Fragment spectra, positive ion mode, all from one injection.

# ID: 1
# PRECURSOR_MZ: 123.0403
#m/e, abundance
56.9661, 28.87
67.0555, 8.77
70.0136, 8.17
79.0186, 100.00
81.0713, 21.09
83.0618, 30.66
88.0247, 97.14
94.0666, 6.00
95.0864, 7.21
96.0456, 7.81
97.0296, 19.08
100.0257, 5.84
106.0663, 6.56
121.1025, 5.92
Not annotated. Observed at 0.5 min.

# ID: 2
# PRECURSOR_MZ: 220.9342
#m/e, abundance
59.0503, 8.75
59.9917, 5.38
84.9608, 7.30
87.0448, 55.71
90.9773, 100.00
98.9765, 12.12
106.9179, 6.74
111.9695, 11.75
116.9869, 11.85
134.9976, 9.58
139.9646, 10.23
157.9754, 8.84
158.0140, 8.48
Likely inorganic or metal-containing ion. A better scan would help confirm this. Estimated probability 0.78. Observed at 0.5 min.

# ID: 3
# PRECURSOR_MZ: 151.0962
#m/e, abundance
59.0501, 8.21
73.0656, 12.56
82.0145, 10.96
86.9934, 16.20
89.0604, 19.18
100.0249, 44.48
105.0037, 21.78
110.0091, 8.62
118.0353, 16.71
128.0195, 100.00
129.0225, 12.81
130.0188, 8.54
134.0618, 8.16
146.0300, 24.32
The ion is C6H15O4+. Much of the strong signal is not assigned to this ion. Observed at 0.5 min.

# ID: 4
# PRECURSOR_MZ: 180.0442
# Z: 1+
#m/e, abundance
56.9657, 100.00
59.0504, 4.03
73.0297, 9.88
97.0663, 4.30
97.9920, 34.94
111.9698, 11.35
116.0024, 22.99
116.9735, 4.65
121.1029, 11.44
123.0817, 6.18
Reads as calcium adduct ion (CaC6H10N3O+). Estimated probability 0.62. Observed at 0.6 min.

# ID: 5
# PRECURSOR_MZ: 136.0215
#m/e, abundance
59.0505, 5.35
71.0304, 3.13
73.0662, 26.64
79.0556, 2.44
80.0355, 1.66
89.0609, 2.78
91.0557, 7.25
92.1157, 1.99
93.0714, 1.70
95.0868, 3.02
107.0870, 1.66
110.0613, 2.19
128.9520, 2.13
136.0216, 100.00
By mass alone: 59.0505 C3H7O+. Observed at 0.6 min.

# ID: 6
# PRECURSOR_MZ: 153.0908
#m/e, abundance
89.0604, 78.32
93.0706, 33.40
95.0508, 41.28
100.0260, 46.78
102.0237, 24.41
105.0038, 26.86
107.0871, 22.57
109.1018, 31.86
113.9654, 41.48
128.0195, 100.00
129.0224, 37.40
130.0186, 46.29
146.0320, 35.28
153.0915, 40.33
Likely formula C9H12O2 ([M+H]+, ion C9H13O2+). Much of the strong signal is not assigned to this ion. Observed at 0.6 min.

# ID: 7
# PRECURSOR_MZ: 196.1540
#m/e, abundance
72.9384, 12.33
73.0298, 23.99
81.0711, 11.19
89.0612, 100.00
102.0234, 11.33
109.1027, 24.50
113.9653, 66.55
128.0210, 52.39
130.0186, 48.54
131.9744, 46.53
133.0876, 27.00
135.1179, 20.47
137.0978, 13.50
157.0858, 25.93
Likely formula C8H18O4 ([M+NH4]+, ion C8H22NO4+). Much of the strong signal is not assigned to this ion. Observed at 0.6 min.

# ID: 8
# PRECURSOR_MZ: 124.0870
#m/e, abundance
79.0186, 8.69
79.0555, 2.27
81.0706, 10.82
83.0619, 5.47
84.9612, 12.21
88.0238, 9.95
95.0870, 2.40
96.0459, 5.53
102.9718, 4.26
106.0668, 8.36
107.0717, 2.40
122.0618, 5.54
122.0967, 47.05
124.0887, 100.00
Tentative composition C6H10N3+. Observed at 0.6 min.

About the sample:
Study organism: Law enforcement seizures, Powder
Extract: methanol
Material: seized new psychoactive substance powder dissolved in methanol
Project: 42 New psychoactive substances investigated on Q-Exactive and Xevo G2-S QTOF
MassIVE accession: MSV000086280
